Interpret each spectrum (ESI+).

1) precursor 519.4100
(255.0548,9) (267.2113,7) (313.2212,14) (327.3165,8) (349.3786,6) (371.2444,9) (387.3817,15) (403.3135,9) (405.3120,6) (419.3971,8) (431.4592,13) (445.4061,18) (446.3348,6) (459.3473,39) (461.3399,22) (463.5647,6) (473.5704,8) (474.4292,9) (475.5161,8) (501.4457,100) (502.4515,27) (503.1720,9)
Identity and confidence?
Best ion formula, uncertain: C31H55N2O4+. A better scan would help confirm this. Eluted at 87.3 min.

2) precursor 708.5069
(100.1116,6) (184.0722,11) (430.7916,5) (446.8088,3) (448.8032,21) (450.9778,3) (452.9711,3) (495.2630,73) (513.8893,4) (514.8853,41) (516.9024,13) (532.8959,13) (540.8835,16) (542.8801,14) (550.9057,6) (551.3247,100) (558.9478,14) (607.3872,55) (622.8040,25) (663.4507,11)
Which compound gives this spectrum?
Neutral losses: C2H7N to 663.4507. Fragments with one fitting formula: 100.1116 C6H14N+. Candidate ion formulas, none certain: C44H71NO4P+, score 0.10. Eluted at 87.4 min.

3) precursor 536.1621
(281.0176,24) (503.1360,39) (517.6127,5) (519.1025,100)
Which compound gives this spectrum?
Likely siloxane background ion. A better scan would help confirm this. Eluted at 87.5 min.

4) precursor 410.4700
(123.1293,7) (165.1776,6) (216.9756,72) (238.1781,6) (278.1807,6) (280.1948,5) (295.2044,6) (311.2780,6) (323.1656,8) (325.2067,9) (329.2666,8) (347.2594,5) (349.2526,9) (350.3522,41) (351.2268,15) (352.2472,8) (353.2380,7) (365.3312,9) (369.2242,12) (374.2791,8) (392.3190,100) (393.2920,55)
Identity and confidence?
Best ion formula, uncertain: C28H60N+. A better scan would help confirm this. Eluted at 87.5 min.

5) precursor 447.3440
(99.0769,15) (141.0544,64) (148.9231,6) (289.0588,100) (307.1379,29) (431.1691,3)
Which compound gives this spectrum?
Best ion formula, uncertain: C28H47O4+. Some main peaks are unassigned, so the spectrum may be mixed. Eluted at 87.6 min.

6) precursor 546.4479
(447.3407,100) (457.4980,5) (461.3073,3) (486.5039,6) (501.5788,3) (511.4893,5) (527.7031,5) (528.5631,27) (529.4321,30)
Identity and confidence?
Best ion formula, uncertain: C34H60NO4+. A better scan would help confirm this. Some main peaks are unassigned, so the spectrum may be mixed. Eluted at 87.6 min.

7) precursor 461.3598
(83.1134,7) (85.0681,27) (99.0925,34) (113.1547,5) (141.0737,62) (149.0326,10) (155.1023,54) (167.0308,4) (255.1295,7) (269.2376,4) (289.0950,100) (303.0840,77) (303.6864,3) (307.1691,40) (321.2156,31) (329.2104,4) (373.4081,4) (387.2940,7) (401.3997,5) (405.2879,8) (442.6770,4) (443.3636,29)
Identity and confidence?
Ion formula C29H49O4+; adduct and structure open. A better scan would help confirm this. Some main peaks are unassigned, so the spectrum may be mixed. Eluted at 87.6 min.

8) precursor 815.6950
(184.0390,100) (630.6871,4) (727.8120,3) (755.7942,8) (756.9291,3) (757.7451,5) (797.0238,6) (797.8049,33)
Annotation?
Ion formula C47H96N2O6P+; adduct and structure open. A better scan would help confirm this. Eluted at 87.6 min.

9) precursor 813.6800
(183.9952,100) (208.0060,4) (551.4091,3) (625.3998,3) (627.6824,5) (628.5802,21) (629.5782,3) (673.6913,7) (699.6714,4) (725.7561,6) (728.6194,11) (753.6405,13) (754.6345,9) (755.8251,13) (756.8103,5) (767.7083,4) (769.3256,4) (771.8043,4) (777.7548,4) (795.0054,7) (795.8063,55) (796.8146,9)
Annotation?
Best ion formula, uncertain: C47H94N2O6P+. A better scan would help confirm this. Eluted at 87.7 min.

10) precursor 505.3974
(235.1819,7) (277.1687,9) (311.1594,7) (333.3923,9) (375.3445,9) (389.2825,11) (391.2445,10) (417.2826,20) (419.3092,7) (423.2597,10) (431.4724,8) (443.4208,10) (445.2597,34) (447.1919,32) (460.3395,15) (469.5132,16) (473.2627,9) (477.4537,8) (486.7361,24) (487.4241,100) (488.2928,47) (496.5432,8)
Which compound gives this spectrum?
Best ion formula, uncertain: C30H53N2O4+. A better scan would help confirm this. Some main peaks are unassigned, so the spectrum may be mixed. Eluted at 87.8 min.

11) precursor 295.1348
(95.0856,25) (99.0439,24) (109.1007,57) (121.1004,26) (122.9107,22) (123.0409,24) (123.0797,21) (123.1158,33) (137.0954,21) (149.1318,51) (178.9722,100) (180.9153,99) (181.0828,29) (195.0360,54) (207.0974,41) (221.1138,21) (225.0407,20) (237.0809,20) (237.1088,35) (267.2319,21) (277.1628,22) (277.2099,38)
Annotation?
Likely siloxane background ion. A better scan would help confirm this. Eluted at 87.8 min.

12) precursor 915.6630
(469.3400,100)[C32H46NaO+] (470.1302,3) (855.7751,6) (897.0015,4) (898.0018,8)
What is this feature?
Best ion formula, uncertain: C56H92NaO8+. A better scan would help confirm this. Eluted at 87.9 min.

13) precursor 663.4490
(427.0620,5) (439.2016,14)[C26H32O4P+] (495.2637,100)[C30H40O4P+ loss of C12H24] (551.3259,65)[C34H48O4P+ loss of C8H16] (607.3887,16)[C38H56O4P+ loss of C4H8]
Identity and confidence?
Likely Tris(2,4-di-tert-butylphenyl)phosphate, CC(C)(C)c1ccc(OP(=O)(Oc2ccc(C(C)(C)C)cc2C(C)(C)C)Oc2ccc(C(C)(C)C)cc2C(C)(C)C)c(C(C)(C)C)c1 (C42H63O4P, [M+H]+). Class: Organic phosphoric acids and derivatives. Eluted at 87.9 min.
Possible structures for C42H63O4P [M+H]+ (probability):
- Tris(2,4-di-tert-butylphenyl)phosphate, CC(C)(C)c1ccc(OP(=O)(Oc2ccc(C(C)(C)C)cc2C(C)(C)C)Oc2ccc(C(C)(C)C)cc2C(C)(C)C)c(C(C)(C)C)c1 0.80
- tris(3,5-ditert-butylphenyl) phosphate, CC(C)(C)c1cc(OP(=O)(Oc2cc(C(C)(C)C)cc(C(C)(C)C)c2)Oc2cc(C(C)(C)C)cc(C(C)(C)C)c2)cc(C(C)(C)C)c1 0.04
- not listed 0.16

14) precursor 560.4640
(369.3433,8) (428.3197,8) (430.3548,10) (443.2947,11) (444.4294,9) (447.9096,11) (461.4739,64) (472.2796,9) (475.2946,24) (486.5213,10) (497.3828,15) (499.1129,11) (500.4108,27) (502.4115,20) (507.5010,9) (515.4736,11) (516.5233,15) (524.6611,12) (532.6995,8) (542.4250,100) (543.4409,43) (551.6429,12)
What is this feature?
Best ion formula, uncertain: C35H62NO4+. A better scan would help confirm this. Eluted at 88.0 min.

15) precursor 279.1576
(95.0851,27)[C7H11+ loss of C9H12O4] (107.0852,12)[C8H11+ loss of C8H12O4] (109.1007,26)[C8H13+ loss of C8H10O4] (116.9674,19) (121.1007,22)[C9H13+ loss of C7H10O4] (123.0796,18)[C8H11O+ loss of C8H12O3] (123.1164,13)[C9H15+ loss of C7H8O4] (133.1011,11)[C10H13+ loss of C6H10O4] (135.0793,12)[C9H11O+ loss of C7H12O3] (135.1164,20)[C10H15+ loss of C6H8O4] (137.0957,41)[C9H13O+ loss of C7H10O3] (139.0744,10)[C8H11O2+ loss of C8H12O2] (139.1109,14)[C9H15O+ loss of C7H8O3] (149.0226,100)[C8H5O3+ loss of C8H18O] (151.1120,11)[C10H15O+ loss of C6H8O3] (177.1264,14)[C12H17O+ loss of C4H6O3] (191.1034,18) (201.0449,33) (203.1787,11) (219.0563,24) (221.1137,22) (261.2177,19)
Identity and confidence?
[M+H]+ of C16H22O4; a weak lead is Dibutyl phthalate, CCCCOC(=O)c1ccccc1C(=O)OCCCC or something close to it. Eluted at 88.0 min.

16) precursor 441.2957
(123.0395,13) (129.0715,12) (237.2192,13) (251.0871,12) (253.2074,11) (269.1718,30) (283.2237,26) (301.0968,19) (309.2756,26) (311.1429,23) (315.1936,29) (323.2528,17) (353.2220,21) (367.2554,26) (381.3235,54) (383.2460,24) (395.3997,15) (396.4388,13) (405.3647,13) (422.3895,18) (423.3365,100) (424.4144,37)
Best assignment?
Best ion formula, uncertain: C26H42NaO4+. This ion alone may not settle the call. Eluted at 88.0 min.

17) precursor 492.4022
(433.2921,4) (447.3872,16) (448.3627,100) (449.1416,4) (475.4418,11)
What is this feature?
Best ion formula, uncertain: C30H54NO4+. A better scan would help confirm this. Some main peaks are unassigned, so the spectrum may be mixed. Eluted at 88.1 min.

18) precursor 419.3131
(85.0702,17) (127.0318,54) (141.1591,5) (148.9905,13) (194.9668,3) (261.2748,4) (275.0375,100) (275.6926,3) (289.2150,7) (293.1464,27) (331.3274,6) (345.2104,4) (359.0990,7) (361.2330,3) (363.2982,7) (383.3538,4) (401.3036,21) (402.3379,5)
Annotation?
Best ion formula, uncertain: C26H43O4+. Some main peaks are unassigned, so the spectrum may be mixed. Eluted at 88.3 min.

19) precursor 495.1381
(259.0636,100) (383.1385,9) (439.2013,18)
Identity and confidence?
Candidate ion formulas, none certain: C20H28N2NaO9S+, score 0.17. Eluted at 88.4 min.

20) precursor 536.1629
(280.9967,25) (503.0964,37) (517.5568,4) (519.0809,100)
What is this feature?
Likely siloxane background ion. A better scan would help confirm this. Eluted at 88.6 min.

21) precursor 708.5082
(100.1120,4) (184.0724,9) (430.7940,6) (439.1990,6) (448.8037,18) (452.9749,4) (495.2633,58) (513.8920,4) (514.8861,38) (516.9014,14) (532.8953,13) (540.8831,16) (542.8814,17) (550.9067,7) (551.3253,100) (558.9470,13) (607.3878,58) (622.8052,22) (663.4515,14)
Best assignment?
Neutral losses: C2H7N to 663.4515. Candidate ion formulas, none certain: C44H71NO4P+, score 0.09. Eluted at 88.6 min.

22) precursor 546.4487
(447.3324,100)[C27H45NO4+•] (448.1476,3) (486.4979,5) (527.6501,5) (528.5182,20) (529.4090,26)
Identity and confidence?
Best ion formula, uncertain: C34H60NO4+. A better scan would help confirm this. Eluted at 88.6 min.

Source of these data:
Organism: Mus musculus
Instrument: LTQ Orbitrap Velos
Run details: time: 1 days; material: lung; method: lipidomics LC-MS/MS positive mode, LTQ Orbitrap Velos
Dataset: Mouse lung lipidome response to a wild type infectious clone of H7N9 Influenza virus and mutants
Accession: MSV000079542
